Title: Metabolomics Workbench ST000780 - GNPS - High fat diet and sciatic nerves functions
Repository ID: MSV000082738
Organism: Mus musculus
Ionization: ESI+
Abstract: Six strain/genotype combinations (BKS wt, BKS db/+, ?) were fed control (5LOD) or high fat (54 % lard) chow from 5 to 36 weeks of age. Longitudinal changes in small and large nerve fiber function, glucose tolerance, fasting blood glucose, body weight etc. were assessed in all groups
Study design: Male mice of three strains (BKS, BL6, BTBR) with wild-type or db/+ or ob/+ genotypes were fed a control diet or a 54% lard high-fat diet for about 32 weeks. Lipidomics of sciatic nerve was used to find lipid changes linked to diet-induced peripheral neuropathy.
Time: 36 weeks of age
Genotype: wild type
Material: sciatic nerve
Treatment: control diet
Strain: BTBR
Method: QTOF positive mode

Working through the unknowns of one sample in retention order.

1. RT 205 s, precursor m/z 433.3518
strong (>30%): 341.3047 [C21H41O3+ (loss of C3H8O3)] 415.3431 [C24H47O5+ (loss of H2O)]
medium (5-30%): 83.0863 [C6H11+] 100.1128 188.1050 195.0368 202.1217 203.1151 216.1355 231.1475 258.1875 267.2675 [C18H35O+] 361.1945 375.2091 377.2178 416.2479 418.2391 433.3496 [precursor]
weak (<5%): 57.0726 75.0449 [C3H7O2+] 131.0713 349.1989
Interpretation: Tentatively 3-(2,3-Dihydroxypropoxy)-2-hydroxypropyl stearate, CCCCCCCCCCCCCCCCCC(=O)OCC(O)COCC(O)CO or a related isomer (C24H48O6, [M+H]+). Class: Glycerolipids. Confidence 0.55.
Structure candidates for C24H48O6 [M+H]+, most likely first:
  3-(2,3-Dihydroxypropoxy)-2-hydroxypropyl stearate, CCCCCCCCCCCCCCCCCC(=O)OCC(O)COCC(O)CO 0.55
  CCCCCCCCCCCCCCCCCC(=O)OC(CO)COCC(O)CO 0.08
  CC(C)CCCCCCCCCCCCCCC(=O)OCC(O)COCC(O)CO 0.05
  [2-(2,3-dihydroxypropoxy)-3-hydroxypropyl] octadecanoate, CCCCCCCCCCCCCCCCCC(=O)OCC(CO)OCC(O)CO 0.03
  not listed 0.29

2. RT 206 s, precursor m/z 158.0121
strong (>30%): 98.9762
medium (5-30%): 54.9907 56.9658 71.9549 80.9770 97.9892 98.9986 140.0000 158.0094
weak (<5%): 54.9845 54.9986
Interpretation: Likely inorganic or metal-containing ion. Confidence 0.80.

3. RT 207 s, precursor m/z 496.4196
strong (>30%): 283.1736 [C12H27O7+] 496.4217 [precursor]
medium (5-30%): 89.0588 133.0873 184.0804 [C5H14NO6+] 408.4251 447.1325 478.3316 479.3755
weak (<5%): 59.0630 60.0821 86.0991 104.1141 111.0929 177.1143 184.0673
Interpretation: Composition C26H58NO7+; not identified further. This scan alone may not settle the call. Confidence 0.91.

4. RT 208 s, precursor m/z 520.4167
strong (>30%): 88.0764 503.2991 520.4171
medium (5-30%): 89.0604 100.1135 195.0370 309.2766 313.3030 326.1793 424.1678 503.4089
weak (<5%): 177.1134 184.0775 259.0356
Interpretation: Fragments with one fitting formula: 89.0604 C4H9O2+, 88.0764 C4H10NO+.

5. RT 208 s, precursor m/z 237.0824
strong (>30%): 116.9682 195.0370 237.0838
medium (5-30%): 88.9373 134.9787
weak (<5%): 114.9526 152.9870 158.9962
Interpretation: Reads as calcium adduct ion (CaC8H21O3S+). Confidence 0.93.

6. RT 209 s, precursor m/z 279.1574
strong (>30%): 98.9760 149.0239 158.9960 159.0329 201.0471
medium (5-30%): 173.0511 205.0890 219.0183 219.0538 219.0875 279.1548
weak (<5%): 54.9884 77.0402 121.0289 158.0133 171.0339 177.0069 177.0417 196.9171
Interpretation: Reads as calcium adduct ion (CaC10H27N2O4+). Confidence 0.73.

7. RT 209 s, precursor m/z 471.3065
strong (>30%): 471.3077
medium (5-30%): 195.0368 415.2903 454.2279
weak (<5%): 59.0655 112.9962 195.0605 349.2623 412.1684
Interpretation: Ion formula probably C24H48KO6+. This ion alone may not settle the call.

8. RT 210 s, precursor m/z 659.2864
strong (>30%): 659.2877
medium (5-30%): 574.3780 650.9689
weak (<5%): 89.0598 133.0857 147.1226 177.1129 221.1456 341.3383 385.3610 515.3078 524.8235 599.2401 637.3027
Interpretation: Ion formula probably C33H50NaO8P2+. This ion alone may not settle the call.

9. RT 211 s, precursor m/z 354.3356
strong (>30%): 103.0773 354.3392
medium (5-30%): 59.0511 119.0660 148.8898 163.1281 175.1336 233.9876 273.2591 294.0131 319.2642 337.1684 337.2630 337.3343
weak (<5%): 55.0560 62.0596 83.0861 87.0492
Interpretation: Ion formula probably C22H44NO2+. This spectrum alone may not be enough to confirm it.

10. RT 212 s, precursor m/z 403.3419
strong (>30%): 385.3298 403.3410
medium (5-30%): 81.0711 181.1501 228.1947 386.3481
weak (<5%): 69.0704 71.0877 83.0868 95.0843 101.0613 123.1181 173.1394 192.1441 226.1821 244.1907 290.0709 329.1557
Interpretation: Candidate ion formulas, none certain: C23H47O5+, score 0.62; C24H43N4O+, score 0.36. Top candidate: [M+H]+ of C23H46O5. If C23H47O5+: fragment formulas: 385.3298 C23H45O4+, 81.0711 C6H9+.

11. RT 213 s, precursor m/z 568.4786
strong (>30%): 551.4490 [C30H63O8+ (loss of NH3)] 568.4756 [precursor]
medium (5-30%): 89.0606 283.1764 [C12H27O7+]
weak (<5%): 83.0935 100.1118 133.0856 177.1091 195.0343 205.1334 221.1391 313.2956 313.3081 327.1985 [C14H31O8+] 332.3276 357.3369 362.2380 382.2879 507.4203 508.2497 510.2992 550.4214
Interpretation: Tentatively CCCCCCCCCCCCCCCCOCCOCCOCCOCCOCCOCCOCCO or a related isomer (C30H62O8, [M+NH4]+). This scan alone may not settle the call. Confidence 0.64.
Structure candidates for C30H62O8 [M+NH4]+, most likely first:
  CCCCCCCCCCCCCCCCOCCOCCOCCOCCOCCOCCOCCO 0.64
  not listed 0.36

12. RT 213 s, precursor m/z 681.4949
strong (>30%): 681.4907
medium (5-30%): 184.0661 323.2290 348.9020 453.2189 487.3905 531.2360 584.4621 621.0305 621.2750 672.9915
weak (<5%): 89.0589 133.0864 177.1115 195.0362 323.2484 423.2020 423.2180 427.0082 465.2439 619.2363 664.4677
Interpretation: Neutral losses: NH3 to 664.4677. Fragments with one fitting formula: 89.0589 C4H9O2+.

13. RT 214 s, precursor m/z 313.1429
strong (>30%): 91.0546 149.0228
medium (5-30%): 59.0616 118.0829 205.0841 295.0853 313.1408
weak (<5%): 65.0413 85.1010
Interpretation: Fragments with one fitting formula: 91.0546 C7H7+, 59.0616 C2H7N2+.

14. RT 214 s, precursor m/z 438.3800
strong (>30%): 239.1488 [C10H23O6+] 421.3502 [C23H49O6+ (loss of NH3)] 438.3772 [precursor]
medium (5-30%): 59.0637 89.0599 116.9715 133.0862 149.0224 195.0350 257.9688 266.2841 266.3018 284.3002 323.2223 397.2692 397.2955 403.2595 420.3708 [C23H50NO5+ (loss of H2O)]
weak (<5%): 169.0269 317.9975 329.3162 356.2884
Interpretation: C23H52NO6+; most likely C23H48O6 as [M+NH4]+. No structure assigned. Class: Organooxygen compounds. This scan alone may not settle the call. Confidence 0.90.
Structure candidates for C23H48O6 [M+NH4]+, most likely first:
  2-[2-[2-[2-(2-tridecoxyethoxy)ethoxy]ethoxy]ethoxy]ethanol, CCCCCCCCCCCCCOCCOCCOCCOCCOCCO 0.34
  not listed 0.66

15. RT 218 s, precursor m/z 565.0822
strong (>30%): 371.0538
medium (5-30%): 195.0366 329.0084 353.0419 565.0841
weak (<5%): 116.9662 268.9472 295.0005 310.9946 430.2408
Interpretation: Candidate ion formulas, none certain: C16H27N2O16P2+, score 0.31.

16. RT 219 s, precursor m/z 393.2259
strong (>30%): 149.0233 [C8H5O3+] 279.1524 393.2269 [precursor]
medium (5-30%): 59.0638 113.0600 [C6H9O2+] 113.1299 114.0632 150.0281 151.0293 167.0332 [C8H7O4+] 195.0357 261.1470 [C16H21O3+] 295.2257 [C18H31O3+ (loss of C4H2O3)]
Interpretation: Ion formula probably C22H33O6+. Confidence 0.58.

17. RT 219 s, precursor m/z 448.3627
strong (>30%): 341.3052 [C21H41O3+] 413.3241 [C24H45O5+ (loss of H2O + NH3)] 431.3343 [C24H47O6+ (loss of NH3)] 448.3637 [precursor]
medium (5-30%): 129.0549 [C6H9O3+] 147.0645 [C6H11O4+] 267.2723 383.3093 395.3163 [C24H43O4+ (loss of 2 H2O + NH3)]
weak (<5%): 57.0361 57.0734 81.0712 85.1031 254.0886 367.3358 388.3018
Interpretation: Ion formula probably C24H50NO6+.

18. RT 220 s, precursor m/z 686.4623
strong (>30%): 445.1836 [C24H29O8+] 686.4637 [precursor]
medium (5-30%): 279.1230 [C15H19O5+] 311.3133 335.1882 501.2442 [C28H37O8+] 557.3014
weak (<5%): 149.0606 196.0354 219.1709 219.1917 310.3047 311.3391 359.3208 415.1705 427.1740 429.0888 431.0664 557.3298 669.4193
Interpretation: C40H64NO8+; most likely C40H60O8 as [M+NH4]+. No structure assigned. Confidence 0.75.
Structure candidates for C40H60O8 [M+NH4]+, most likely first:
  CC(C)(C)c1cc(CCC(=O)OCC2(COC(=O)CCc3cc(C(C)(C)C)c(O)c(C(C)(C)C)c3)COCOC2)cc(C(C)(C)C)c1O (in silico) 0.17
  not listed 0.83

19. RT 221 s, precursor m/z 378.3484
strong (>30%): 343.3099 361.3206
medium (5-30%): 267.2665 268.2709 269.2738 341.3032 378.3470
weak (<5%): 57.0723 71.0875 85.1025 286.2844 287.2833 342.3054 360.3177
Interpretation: Ion formula probably C21H46NO4+. The selected precursor is its M+2 isotope peak. Confidence 0.71.

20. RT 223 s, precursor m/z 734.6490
strong (>30%): 341.3039 [C21H41O3+] 359.3144 [C21H43O4+] 376.3412 [C21H46NO4+]
medium (5-30%): 267.2676 [C18H35O+]
weak (<5%): 285.2773
Interpretation: Tentatively the lipid MG 18:0 (C21H42O4, [2M+NH4]+). This ion alone may not settle the call. Confidence 0.53.

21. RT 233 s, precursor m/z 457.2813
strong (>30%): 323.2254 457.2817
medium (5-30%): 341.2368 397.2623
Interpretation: Neutral losses: C2H4O2 to 397.2623. Candidate ion formulas, none certain: C21H47O6P2+, score 0.16.

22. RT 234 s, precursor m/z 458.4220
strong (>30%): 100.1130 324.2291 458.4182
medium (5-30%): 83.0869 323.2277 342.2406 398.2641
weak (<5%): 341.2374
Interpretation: Fragments with one fitting formula: 100.1130 C6H14N+, 83.0869 C6H11+.
